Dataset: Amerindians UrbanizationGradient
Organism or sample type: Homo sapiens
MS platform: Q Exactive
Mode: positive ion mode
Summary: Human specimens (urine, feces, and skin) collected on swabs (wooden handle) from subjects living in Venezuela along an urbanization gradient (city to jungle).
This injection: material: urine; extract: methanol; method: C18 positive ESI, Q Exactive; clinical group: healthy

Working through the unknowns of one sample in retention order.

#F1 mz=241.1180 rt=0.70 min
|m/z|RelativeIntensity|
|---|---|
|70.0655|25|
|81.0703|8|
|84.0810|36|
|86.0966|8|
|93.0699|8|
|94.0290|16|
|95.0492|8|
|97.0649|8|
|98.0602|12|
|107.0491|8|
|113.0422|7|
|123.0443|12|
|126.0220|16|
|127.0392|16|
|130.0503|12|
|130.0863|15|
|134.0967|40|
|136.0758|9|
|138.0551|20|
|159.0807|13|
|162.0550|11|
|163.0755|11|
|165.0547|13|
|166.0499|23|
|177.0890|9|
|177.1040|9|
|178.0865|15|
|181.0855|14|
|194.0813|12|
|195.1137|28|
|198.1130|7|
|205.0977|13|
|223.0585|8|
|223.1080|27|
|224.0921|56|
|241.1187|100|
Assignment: Losses from the precursor: NH3 to 224.0921, H2O to 223.1080, 2 H2O to 205.0977, CH2O2 to 195.1137. C11H17N2O4+; most likely C11H16N2O4 as [M+H]+. No structure assigned. (p = 0.72)

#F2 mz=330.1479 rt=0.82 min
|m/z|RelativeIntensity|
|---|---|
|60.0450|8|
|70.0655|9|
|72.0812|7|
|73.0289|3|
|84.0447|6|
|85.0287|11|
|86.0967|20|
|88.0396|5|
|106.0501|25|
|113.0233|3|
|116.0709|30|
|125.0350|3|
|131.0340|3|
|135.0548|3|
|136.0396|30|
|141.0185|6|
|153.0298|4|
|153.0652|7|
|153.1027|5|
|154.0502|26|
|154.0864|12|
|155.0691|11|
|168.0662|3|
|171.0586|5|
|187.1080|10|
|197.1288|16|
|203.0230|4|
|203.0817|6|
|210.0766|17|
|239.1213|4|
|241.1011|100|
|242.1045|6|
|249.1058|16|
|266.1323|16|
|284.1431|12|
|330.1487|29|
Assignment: Losses from the precursor: CH2O2 to 284.1431, CH2O2 + H2O to 266.1323. Low-mass fragments fit 154.0502 C7H8NO3+, 116.0709 C5H10NO2+, 106.0501 C3H8NO3+. Tentative formulas, best first: C14H24N3O4S+ 0.81. Top candidate: [M+H]+ of C14H23N3O4S.

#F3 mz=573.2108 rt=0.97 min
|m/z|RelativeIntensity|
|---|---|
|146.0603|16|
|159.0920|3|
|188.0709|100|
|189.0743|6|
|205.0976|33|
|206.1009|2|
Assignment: Tentative formulas, best first: C25H37N2O11S+ 0.40.

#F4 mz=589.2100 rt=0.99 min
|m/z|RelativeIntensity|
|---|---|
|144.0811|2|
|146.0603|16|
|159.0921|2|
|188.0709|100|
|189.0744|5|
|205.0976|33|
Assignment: Unknown.

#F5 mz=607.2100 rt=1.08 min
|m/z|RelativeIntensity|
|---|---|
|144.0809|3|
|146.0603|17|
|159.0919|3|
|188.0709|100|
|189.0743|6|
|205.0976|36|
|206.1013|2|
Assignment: Tentative formulas, best first: C23H35N4O15+ 0.25.

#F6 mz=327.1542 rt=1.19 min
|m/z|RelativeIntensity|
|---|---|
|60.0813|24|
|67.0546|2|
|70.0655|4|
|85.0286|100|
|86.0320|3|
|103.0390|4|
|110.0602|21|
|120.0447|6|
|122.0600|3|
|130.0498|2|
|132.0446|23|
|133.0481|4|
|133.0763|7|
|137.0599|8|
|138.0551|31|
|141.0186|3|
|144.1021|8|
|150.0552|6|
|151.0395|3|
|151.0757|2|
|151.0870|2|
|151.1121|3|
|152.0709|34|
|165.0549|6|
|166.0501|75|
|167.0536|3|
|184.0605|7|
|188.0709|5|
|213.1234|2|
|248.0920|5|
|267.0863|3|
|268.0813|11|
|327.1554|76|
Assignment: Losses from the precursor: C3H9N to 268.0813. Ion formula probably C15H23N2O6+. (p = 0.75)

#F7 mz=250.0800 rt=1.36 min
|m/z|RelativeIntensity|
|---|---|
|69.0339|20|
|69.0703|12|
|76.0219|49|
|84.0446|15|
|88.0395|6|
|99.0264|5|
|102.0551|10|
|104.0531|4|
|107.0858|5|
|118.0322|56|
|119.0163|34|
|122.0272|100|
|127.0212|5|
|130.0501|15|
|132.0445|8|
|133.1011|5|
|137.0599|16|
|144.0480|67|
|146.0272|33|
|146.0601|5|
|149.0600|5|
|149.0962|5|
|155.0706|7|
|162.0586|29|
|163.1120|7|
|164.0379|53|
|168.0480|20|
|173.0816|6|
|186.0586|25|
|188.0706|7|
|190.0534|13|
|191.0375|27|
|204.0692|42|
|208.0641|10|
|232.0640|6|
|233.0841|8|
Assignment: Low-mass fragments fit 130.0501 C5H8NO3+, 84.0446 C4H6NO+, 69.0339 C4H5O+. Often a marker: 84.0446 (glutamate or glutamine fragment); isomers are possible.

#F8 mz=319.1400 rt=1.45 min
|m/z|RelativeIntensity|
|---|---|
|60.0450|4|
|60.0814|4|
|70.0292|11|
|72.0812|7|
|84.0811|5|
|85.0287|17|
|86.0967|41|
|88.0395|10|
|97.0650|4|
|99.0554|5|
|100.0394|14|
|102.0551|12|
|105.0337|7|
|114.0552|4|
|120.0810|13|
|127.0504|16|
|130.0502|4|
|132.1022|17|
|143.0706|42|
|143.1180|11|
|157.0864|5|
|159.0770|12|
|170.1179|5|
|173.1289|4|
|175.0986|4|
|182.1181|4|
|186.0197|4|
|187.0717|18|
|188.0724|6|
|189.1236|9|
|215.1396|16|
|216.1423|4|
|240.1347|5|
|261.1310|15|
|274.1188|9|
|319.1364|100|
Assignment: Losses from the precursor: CH3NO to 274.1188. Low-mass fragments fit 143.0706 C7H11O3+, 132.1022 C6H14NO2+, 86.0967 C5H12N+. Often a marker: 86.0967 (leucine or isoleucine immonium); isomers are possible. Tentative formulas, best first: C15H19N4O4+ 0.53. Top candidate: [M+H]+ of C15H18N4O4.

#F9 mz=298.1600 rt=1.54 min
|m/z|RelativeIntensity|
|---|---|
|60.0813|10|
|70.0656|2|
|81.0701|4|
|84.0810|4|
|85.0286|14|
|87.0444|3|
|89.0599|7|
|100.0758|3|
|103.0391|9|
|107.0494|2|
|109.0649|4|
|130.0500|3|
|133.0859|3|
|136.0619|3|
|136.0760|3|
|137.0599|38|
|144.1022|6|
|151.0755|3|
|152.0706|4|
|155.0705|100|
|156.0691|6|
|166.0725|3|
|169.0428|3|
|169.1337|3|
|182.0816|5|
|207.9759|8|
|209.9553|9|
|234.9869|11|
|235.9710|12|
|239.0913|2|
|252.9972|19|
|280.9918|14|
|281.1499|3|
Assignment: Low-mass fragments fit 103.0391 C4H7O3+, 85.0286 C4H5O2+, 60.0813 C3H10N+.

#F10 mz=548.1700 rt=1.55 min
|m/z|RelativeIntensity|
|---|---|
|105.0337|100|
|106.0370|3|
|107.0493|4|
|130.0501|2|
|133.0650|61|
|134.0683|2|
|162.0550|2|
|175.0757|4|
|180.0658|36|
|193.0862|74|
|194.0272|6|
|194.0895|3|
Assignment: Tentative formulas, best first: C25H30N3O9S+ 0.26.

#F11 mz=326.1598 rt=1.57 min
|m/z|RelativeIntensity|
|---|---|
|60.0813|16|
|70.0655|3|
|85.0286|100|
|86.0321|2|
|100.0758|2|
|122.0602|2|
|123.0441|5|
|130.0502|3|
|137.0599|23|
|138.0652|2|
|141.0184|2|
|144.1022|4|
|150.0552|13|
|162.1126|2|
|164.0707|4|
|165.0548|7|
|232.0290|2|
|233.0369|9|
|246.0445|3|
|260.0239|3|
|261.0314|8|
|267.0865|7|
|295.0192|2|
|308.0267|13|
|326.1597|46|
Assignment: C16H24NO6+; most likely C16H23NO6 as [M+H]+. No structure assigned. (p = 0.90).
Chance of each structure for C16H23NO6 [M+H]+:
  0.15 COc1cc(CC(=O)OC(CC(=O)[O-])C[N+](C)(C)C)ccc1O (in silico)
  0.85 other

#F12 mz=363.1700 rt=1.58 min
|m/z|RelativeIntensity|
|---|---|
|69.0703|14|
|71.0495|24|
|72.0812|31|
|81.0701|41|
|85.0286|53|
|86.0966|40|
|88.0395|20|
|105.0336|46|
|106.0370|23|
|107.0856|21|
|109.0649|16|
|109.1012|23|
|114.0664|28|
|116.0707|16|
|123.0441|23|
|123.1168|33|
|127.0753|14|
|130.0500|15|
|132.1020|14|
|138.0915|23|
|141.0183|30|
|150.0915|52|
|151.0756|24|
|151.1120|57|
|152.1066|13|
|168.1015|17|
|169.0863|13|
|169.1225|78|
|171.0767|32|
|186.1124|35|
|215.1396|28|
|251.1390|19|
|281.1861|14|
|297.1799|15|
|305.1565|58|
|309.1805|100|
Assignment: Low-mass fragments fit 169.1225 C10H17O2+, 151.1120 C10H15O+, 85.0286 C4H5O2+.

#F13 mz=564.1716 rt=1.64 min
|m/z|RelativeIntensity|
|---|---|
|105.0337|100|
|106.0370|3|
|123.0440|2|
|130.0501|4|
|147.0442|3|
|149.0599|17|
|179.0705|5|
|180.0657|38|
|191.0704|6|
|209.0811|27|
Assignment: Ion formula probably C26H30NO13+. (p = 0.51)

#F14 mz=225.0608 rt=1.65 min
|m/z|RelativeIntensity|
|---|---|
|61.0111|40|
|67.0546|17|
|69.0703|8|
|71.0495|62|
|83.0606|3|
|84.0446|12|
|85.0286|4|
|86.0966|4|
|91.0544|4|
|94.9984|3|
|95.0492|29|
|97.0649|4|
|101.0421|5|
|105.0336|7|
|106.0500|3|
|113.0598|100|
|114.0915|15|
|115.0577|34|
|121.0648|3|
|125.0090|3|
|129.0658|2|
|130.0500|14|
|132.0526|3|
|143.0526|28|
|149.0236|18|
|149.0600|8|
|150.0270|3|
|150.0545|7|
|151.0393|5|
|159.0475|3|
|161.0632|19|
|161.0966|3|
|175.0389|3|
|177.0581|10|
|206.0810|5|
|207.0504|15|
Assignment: Losses from the precursor: H2O to 207.0504, CH4S to 177.0581. C8H17O3S2+; most likely C8H16O3S2 as [M+H]+. No structure assigned. (p = 0.76)

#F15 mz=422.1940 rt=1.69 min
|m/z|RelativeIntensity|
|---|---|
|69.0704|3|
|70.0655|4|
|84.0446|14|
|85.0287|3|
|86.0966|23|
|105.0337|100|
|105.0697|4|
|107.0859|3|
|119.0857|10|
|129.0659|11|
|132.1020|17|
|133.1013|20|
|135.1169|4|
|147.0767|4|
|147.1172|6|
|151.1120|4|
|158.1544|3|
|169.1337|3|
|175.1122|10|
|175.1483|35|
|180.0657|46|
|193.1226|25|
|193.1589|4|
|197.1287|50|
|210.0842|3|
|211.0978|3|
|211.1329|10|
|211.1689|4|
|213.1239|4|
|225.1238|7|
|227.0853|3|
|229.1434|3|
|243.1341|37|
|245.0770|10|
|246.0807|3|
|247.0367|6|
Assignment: Low-mass fragments fit 133.1013 C10H13+, 132.1020 C6H14NO2+, 86.0966 C5H12N+. Often a marker: 86.0966 (leucine or isoleucine immonium); isomers are possible.

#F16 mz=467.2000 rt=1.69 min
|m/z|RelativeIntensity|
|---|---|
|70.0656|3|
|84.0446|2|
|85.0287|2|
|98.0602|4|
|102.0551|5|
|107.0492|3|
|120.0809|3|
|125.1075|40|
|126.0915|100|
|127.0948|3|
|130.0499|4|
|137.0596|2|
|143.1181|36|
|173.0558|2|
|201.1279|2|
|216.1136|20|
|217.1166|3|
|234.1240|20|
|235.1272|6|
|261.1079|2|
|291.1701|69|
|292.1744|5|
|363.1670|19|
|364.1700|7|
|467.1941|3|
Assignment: Low-mass fragments fit 143.1181 C7H15N2O+, 126.0915 C7H12NO+, 125.1075 C7H13N2+.
